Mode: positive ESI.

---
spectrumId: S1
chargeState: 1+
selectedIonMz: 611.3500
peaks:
  70.0655: 666  # C4H8N+
  72.0811: 348  # C4H10N+
  84.0446: 310  # C4H6NO+
  84.0810: 259  # C5H10N+
  86.0966: 1000  # C5H12N+
  101.0711: 262  # C4H9N2O+
  110.0714: 226  # C5H8N3+
  120.0809: 129  # C8H10N+
  129.1023: 260  # C6H13N2O+
  131.1179: 126  # C6H15N2O+
  136.0759: 129  # C8H10NO+
  240.0978: 201  # C10H14N3O4+
  242.1505: 123  # C11H20N3O3+
  257.1248: 109  # C10H17N4O4+
ID: Tentative composition C27H47N8O8+. Another ion of the same compound would help confirm this. It comes off at 177 s.

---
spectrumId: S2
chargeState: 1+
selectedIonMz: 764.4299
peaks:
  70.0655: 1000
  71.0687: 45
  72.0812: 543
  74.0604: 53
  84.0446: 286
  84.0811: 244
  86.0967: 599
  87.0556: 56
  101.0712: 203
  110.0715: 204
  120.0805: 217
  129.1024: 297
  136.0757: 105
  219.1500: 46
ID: Low-mass fragments fit 129.1024 C6H13N2O+, 120.0805 C8H10N+, 110.0715 C5H8N3+, 101.0712 C4H9N2O+, 87.0556 C3H7N2O+, 86.0967 C5H12N+, 84.0811 C5H10N+, 84.0446 C4H6NO+, 74.0604 C3H8NO+, 72.0812 C4H10N+, 70.0655 C4H8N+. It comes off at 177 s.

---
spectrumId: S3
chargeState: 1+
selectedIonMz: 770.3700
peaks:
  70.0655: 1000  # C4H8N+
  72.0811: 165  # C4H10N+
  84.0445: 125  # C4H6NO+
  84.0810: 220  # C5H10N+
  86.0965: 315  # C5H12N+
  102.0551: 67  # C4H8NO2+
  110.0714: 111  # C5H8N3+
  129.1025: 224  # C6H13N2O+
  136.0758: 414  # C8H10NO+
  157.0974: 116  # C7H13N2O2+
  181.0973: 117  # C9H13N2O2+
  185.0922: 151  # C8H13N2O3+
  292.1289: 212  # C14H18N3O4+
  366.1659: 227  # C17H24N3O6+
ID: Tentative composition C37H52N7O11+. A better scan would help confirm this. It comes off at 180 s.
Possible structures for C37H51N7O11 [M+H]+ (probability): 12% CC(NC(=O)C(N)Cc1ccccc1)C(=O)NC(CO)C(=O)NC(Cc1ccccc1)C(=O)N1CCCC1C(=O)NC(C(=O)NC(C(=O)O)C(C)O)C(C)O (in silico) | 88% none of these

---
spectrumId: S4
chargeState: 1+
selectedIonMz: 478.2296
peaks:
  70.0655: 1000  # C4H8N+
  72.0811: 467  # C4H10N+
  84.0446: 126  # C4H6NO+
  84.0810: 296  # C5H10N+
  86.0966: 959  # C5H12N+
  110.0714: 176  # C5H8N3+
  120.0808: 258  # C8H10N+
  129.1023: 342  # C6H13N2O+
  130.0500: 86  # C5H8NO3+
  147.0766: 121  # C5H11N2O3+
  185.1652: 104  # C10H21N2O+
  217.1342: 264  # C13H17N2O+
  234.1088: 162  # C8H16N3O5+
  245.1289: 79  # C14H17N2O2+
ID: Likely formula C22H31N5O7 ([M+H]+, ion C22H32N5O7+). Likely class: Polypeptides. A better scan would help confirm this. It comes off at 180 s.
Possible structures for C22H31N5O7 [M+H]+ (probability): 20% NC(=O)CCC(NC(=O)C(CO)NC(=O)C(Cc1ccccc1)NC(=O)C1CCCN1)C(=O)O (in silico) | 80% none of these

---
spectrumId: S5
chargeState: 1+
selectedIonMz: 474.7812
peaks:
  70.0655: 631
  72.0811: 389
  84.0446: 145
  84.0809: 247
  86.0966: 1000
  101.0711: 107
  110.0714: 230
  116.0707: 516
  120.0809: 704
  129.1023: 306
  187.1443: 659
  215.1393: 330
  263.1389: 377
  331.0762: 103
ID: Low-mass fragments fit 129.1023 C6H13N2O+, 120.0809 C8H10N+, 116.0707 C5H10NO2+, 110.0714 C5H8N3+, 101.0711 C4H9N2O+, 86.0966 C5H12N+, 84.0809 C5H10N+, 84.0446 C4H6NO+, 72.0811 C4H10N+, 70.0655 C4H8N+. It comes off at 184 s.

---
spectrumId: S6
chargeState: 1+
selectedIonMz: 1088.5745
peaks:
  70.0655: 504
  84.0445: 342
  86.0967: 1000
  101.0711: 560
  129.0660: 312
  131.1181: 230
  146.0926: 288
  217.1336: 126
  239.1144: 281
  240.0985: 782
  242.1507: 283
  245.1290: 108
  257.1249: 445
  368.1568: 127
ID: Low-mass fragments fit 146.0926 C5H12N3O2+, 131.1181 C6H15N2O+, 129.0660 C5H9N2O2+, 101.0711 C4H9N2O+, 86.0967 C5H12N+, 84.0445 C4H6NO+, 70.0655 C4H8N+. It comes off at 184 s.

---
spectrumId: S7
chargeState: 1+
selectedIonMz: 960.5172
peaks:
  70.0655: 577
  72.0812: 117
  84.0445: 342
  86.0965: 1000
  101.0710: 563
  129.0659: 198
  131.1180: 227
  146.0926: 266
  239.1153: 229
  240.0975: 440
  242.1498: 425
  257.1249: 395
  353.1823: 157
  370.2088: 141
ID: Low-mass fragments fit 146.0926 C5H12N3O2+, 131.1180 C6H15N2O+, 129.0659 C5H9N2O2+, 101.0710 C4H9N2O+, 86.0965 C5H12N+, 84.0445 C4H6NO+, 72.0812 C4H10N+, 70.0655 C4H8N+. It comes off at 188 s.

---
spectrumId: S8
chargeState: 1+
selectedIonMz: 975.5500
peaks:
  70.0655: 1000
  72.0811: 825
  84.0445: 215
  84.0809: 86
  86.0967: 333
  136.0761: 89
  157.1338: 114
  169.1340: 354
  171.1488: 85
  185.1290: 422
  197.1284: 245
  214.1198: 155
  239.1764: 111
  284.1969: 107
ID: Low-mass fragments fit 169.1340 C9H17N2O+, 157.1338 C8H17N2O+, 136.0761 C8H10NO+, 86.0967 C5H12N+, 84.0809 C5H10N+, 84.0445 C4H6NO+, 72.0811 C4H10N+, 70.0655 C4H8N+. It comes off at 192 s.

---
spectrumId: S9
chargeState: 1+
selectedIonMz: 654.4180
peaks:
  70.0655: 923  # C4H8N+
  72.0811: 343  # C4H10N+
  84.0446: 200  # C4H6NO+
  84.0810: 191  # C5H10N+
  86.0966: 1000  # C5H12N+
  110.0714: 163  # C5H8N3+
  120.0809: 170  # C8H10N+
  129.1024: 240  # C6H13N2O+
  130.0500: 154  # C5H8NO3+
  136.0758: 117  # C8H10NO+
  147.0765: 327  # C5H11N2O3+
  183.1495: 346  # C10H19N2O+
  211.1439: 208  # C11H19N2O2+
  357.2134: 312  # C16H29N4O5+
ID: Likely formula C31H55N7O8 ([M+H]+, ion C31H56N7O8+). Likely class: Polypeptides. It comes off at 196 s.

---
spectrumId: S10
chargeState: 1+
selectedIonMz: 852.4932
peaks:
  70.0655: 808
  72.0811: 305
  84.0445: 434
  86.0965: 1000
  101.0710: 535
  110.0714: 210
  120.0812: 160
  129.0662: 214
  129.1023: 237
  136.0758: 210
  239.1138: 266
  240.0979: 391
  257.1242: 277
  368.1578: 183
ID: Low-mass fragments fit 136.0758 C8H10NO+, 129.1023 C6H13N2O+, 129.0662 C5H9N2O2+, 120.0812 C8H10N+, 110.0714 C5H8N3+, 101.0710 C4H9N2O+, 86.0965 C5H12N+, 84.0445 C4H6NO+, 72.0811 C4H10N+, 70.0655 C4H8N+. It comes off at 202 s.

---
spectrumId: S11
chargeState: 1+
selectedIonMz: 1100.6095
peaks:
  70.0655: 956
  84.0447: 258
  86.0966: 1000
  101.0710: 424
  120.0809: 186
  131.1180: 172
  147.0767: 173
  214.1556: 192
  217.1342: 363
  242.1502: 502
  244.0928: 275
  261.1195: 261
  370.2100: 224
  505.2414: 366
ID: Low-mass fragments fit 147.0767 C5H11N2O3+, 131.1180 C6H15N2O+, 120.0809 C8H10N+, 101.0710 C4H9N2O+, 86.0966 C5H12N+, 84.0447 C4H6NO+, 70.0655 C4H8N+. It comes off at 206 s.

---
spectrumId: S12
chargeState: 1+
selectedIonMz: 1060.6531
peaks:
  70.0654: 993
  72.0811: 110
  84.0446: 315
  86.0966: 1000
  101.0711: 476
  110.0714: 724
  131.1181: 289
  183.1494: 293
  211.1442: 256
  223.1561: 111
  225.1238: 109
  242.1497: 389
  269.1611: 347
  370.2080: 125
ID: Low-mass fragments fit 131.1181 C6H15N2O+, 110.0714 C5H8N3+, 101.0711 C4H9N2O+, 86.0966 C5H12N+, 84.0446 C4H6NO+, 72.0811 C4H10N+, 70.0654 C4H8N+. It comes off at 212 s.

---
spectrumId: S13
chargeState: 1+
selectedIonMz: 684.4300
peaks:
  70.0655: 1000  # C4H8N+
  72.0811: 307  # C4H10N+
  84.0445: 100  # C4H6NO+
  84.0810: 202  # C5H10N+
  86.0966: 905  # C5H12N+
  101.0713: 64  # C4H9N2O+
  110.0714: 107  # C5H8N3+
  120.0809: 153  # C8H10N+
  129.1023: 214  # C6H13N2O+
  136.0758: 91  # C8H10NO+
  183.1497: 265  # C10H19N2O+
  211.1449: 140  # C11H19N2O2+
  242.1500: 88  # C11H20N3O3+
  330.2026: 104
ID: Tentative composition C32H58N7O9+. It comes off at 216 s.

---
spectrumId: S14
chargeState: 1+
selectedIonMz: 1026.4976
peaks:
  70.0655: 1000  # C4H8N+
  72.0812: 50  # C4H10N+
  84.0445: 280  # C4H6NO+
  84.0807: 67  # C5H10N+
  86.0966: 113  # C5H12N+
  101.0714: 86  # C4H9N2O+
  110.0716: 58  # C5H8N3+
  115.0866: 70  # C5H11N2O+
  180.7775: 54
  226.1187: 79  # C10H16N3O3+
  277.9589: 58
  477.5724: 52
  546.5234: 54
  941.8709: 67
ID: Likely formula C23H32N6O7 ([2M+NH4]+, ion C46H68N13O14+). Another ion of the same compound would help confirm this. It comes off at 218 s.

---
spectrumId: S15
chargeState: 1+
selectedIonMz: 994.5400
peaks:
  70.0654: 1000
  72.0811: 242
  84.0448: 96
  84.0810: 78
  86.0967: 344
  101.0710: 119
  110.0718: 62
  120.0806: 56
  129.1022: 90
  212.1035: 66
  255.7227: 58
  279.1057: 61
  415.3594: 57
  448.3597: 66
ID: Low-mass fragments fit 120.0806 C8H10N+, 101.0710 C4H9N2O+, 86.0967 C5H12N+, 84.0810 C5H10N+, 84.0448 C4H6NO+, 72.0811 C4H10N+, 70.0654 C4H8N+. It comes off at 218 s.

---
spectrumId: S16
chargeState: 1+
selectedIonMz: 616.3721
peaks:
  70.0655: 1000  # C4H8N+
  72.0812: 94  # C4H10N+
  86.0966: 560  # C5H12N+
  98.0602: 80  # C5H8NO+
  101.0711: 81  # C4H9N2O+
  110.0713: 109  # C5H8N3+
  136.0759: 139  # C8H10NO+
  183.1494: 239  # C10H19N2O+
  211.1443: 163  # C11H19N2O2+
  233.1290: 120  # C13H17N2O2+
  242.1502: 87  # C11H20N3O3+
  261.1235: 86  # C14H17N2O3+
  263.1396: 107  # C14H19N2O3+
  503.2874: 107  # C26H39N4O6+
ID: Likely formula C32H49N5O7 ([M+H]+, ion C32H50N5O7+). Likely class: Polypeptides. It comes off at 220 s.

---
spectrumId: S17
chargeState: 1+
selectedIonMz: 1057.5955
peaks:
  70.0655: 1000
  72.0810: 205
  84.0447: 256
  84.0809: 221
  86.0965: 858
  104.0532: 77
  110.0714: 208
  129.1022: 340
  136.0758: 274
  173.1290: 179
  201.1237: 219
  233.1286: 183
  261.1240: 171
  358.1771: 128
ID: Low-mass fragments fit 173.1290 C8H17N2O2+, 136.0758 C8H10NO+, 110.0714 C5H8N3+, 86.0965 C5H12N+, 84.0809 C5H10N+, 84.0447 C4H6NO+, 72.0810 C4H10N+, 70.0655 C4H8N+. It comes off at 222 s.

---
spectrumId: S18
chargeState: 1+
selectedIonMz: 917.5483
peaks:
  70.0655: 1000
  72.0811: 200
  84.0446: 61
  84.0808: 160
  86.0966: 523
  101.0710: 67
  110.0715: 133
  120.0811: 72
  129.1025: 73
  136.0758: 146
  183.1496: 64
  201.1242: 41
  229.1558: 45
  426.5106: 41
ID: Low-mass fragments fit 136.0758 C8H10NO+, 129.1025 C6H13N2O+, 120.0811 C8H10N+, 110.0715 C5H8N3+, 101.0710 C4H9N2O+, 86.0966 C5H12N+, 84.0808 C5H10N+, 84.0446 C4H6NO+, 72.0811 C4H10N+, 70.0655 C4H8N+. It comes off at 225 s.

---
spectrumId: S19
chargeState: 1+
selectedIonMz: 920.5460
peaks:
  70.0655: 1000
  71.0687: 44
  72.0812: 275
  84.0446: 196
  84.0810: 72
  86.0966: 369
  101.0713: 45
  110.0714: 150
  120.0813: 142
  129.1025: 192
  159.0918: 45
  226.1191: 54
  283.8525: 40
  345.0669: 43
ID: Low-mass fragments fit 129.1025 C6H13N2O+, 120.0813 C8H10N+, 110.0714 C5H8N3+, 86.0966 C5H12N+, 84.0810 C5H10N+, 84.0446 C4H6NO+, 72.0812 C4H10N+, 70.0655 C4H8N+. It comes off at 225 s.

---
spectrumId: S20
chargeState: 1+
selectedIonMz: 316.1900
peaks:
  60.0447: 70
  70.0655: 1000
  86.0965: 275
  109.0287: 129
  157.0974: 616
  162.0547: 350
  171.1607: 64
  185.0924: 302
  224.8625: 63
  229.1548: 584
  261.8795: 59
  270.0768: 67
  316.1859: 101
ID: Low-mass fragments fit 171.1607 C8H19N4+, 109.0287 C6H5O2+, 86.0965 C5H12N+, 70.0655 C4H8N+, 60.0447 C2H6NO+. It comes off at 245 s.

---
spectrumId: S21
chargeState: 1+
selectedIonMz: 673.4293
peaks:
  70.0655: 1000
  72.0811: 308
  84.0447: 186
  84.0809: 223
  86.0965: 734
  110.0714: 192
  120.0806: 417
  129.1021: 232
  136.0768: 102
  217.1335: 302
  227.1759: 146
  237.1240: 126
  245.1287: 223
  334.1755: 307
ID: Low-mass fragments fit 120.0806 C8H10N+, 110.0714 C5H8N3+, 86.0965 C5H12N+, 84.0809 C5H10N+, 84.0447 C4H6NO+, 72.0811 C4H10N+, 70.0655 C4H8N+. It comes off at 247 s.

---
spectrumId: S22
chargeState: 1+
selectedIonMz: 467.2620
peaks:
  70.0655: 92  # C4H8N+
  72.0809: 172  # C4H10N+
  75.0409: 44
  84.0811: 61  # C5H10N+
  86.0966: 280  # C5H12N+
  120.0926: 60  # C9H12+•
  129.1020: 66  # C6H13N2O+
  168.8671: 48
  201.7992: 47
  223.1536: 49  # C9H20N4NaO+
  241.0408: 56
  360.0423: 47
  378.8944: 50
  467.2639: 1000  # precursor
ID: Likely formula C24H36N4O4 ([M+Na]+, ion C24H36N4NaO4+). Another ion of the same compound would help confirm this. It comes off at 247 s.

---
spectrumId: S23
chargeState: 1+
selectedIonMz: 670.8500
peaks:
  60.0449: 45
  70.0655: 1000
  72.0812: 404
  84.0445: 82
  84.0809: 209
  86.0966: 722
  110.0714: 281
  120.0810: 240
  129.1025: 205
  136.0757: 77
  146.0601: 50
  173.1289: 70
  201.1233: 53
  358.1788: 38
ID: Low-mass fragments fit 173.1289 C8H17N2O2+, 136.0757 C8H10NO+, 129.1025 C6H13N2O+, 120.0810 C8H10N+, 110.0714 C5H8N3+, 86.0966 C5H12N+, 84.0809 C5H10N+, 84.0445 C4H6NO+, 72.0812 C4H10N+, 70.0655 C4H8N+. It comes off at 249 s.

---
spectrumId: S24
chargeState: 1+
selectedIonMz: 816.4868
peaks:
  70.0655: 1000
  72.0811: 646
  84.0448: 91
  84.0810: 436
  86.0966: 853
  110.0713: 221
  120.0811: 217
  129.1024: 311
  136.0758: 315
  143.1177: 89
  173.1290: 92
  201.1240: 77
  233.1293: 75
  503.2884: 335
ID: Low-mass fragments fit 173.1290 C8H17N2O2+, 136.0758 C8H10NO+, 129.1024 C6H13N2O+, 120.0811 C8H10N+, 110.0713 C5H8N3+, 86.0966 C5H12N+, 84.0810 C5H10N+, 84.0448 C4H6NO+, 72.0811 C4H10N+, 70.0655 C4H8N+. It comes off at 250 s.

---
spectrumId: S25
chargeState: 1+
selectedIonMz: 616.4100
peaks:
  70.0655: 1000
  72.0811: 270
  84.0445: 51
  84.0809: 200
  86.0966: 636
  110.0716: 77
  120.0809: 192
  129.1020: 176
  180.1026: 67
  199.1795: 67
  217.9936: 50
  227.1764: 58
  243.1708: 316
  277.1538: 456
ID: Low-mass fragments fit 120.0809 C8H10N+, 110.0716 C5H8N3+, 86.0966 C5H12N+, 84.0809 C5H10N+, 84.0445 C4H6NO+, 72.0811 C4H10N+, 70.0655 C4H8N+. Formula candidates: C38H54N3O4+, score 0.13. It comes off at 264 s.

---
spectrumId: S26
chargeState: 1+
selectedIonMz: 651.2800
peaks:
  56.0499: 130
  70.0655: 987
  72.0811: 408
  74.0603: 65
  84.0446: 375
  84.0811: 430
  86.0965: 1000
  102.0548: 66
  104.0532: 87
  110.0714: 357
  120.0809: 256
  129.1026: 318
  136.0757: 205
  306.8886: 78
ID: Low-mass fragments fit 136.0757 C8H10NO+, 129.1026 C6H13N2O+, 120.0809 C8H10N+, 110.0714 C5H8N3+, 102.0548 C4H8NO2+, 86.0965 C5H12N+, 84.0811 C5H10N+, 84.0446 C4H6NO+, 74.0603 C3H8NO+, 72.0811 C4H10N+, 70.0655 C4H8N+, 56.0499 C3H6N+. It comes off at 273 s.

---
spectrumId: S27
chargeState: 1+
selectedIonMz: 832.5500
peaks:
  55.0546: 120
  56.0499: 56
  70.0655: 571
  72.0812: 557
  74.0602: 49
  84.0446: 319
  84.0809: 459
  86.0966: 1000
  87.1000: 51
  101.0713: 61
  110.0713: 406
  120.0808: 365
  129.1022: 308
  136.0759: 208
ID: Low-mass fragments fit 136.0759 C8H10NO+, 120.0808 C8H10N+, 110.0713 C5H8N3+, 101.0713 C4H9N2O+, 86.0966 C5H12N+, 84.0809 C5H10N+, 84.0446 C4H6NO+, 72.0812 C4H10N+, 70.0655 C4H8N+, 56.0499 C3H6N+, 55.0546 C4H7+. It comes off at 277 s.

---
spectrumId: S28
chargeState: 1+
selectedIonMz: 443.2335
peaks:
  59.9437: 26
  85.0286: 70  # C4H5O2+
  133.1337: 30  # C6H17N2O+
  443.2332: 1000  # precursor
ID: Tentative composition C28H31N2O3+. It comes off at 318 s.

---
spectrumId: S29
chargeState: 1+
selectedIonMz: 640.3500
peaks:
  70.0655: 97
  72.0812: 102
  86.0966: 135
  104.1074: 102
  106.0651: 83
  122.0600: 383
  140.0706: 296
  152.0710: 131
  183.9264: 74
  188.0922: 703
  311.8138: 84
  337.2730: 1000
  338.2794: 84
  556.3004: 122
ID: Low-mass fragments fit 152.0710 C8H10NO2+, 122.0600 C7H8NO+, 106.0651 C7H8N+, 104.1074 C5H14NO+, 86.0966 C5H12N+, 72.0812 C4H10N+, 70.0655 C4H8N+. It comes off at 349 s.

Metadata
Organism: Mus musculus
Mass spectrometer: Q Exactive
Material: stomach
Method: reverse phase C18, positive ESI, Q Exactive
Extract: methanol-water (1:1)
Data set: ABX 3D Mouse Plates 1-16
